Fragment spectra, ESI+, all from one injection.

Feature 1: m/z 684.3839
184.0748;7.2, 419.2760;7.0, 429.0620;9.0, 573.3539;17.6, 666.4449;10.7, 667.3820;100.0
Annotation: Tentative formulas, best first: C42H54NO7+ (score 0.28, explains 52%). Elutes at 18.7 min.

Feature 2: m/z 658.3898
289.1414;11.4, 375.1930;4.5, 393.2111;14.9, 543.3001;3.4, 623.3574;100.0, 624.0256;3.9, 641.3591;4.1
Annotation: Ion formula C37H56NO9+; adduct and structure open. A better scan would help confirm this. Elutes at 18.6 min.

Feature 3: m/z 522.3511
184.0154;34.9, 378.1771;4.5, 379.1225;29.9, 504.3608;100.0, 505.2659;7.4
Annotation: Ion formula probably C26H53NO7P+. Some main peaks are unassigned, so the spectrum may be mixed. Elutes at 18.5 min.

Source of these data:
Source: Homo sapiens
MS platform: LTQ Orbitrap Velos
Study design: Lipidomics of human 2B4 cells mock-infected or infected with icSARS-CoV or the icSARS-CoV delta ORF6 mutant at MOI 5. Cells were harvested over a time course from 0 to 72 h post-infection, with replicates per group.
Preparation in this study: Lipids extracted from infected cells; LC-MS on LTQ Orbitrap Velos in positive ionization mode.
Dose: MOI 5
Strain: 2B4
Treatment: icSARS-CoV infection
Material: cells
Time: 60 h post-infection
Method: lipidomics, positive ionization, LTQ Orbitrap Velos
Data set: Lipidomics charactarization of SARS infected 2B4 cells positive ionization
Tags: proteomics
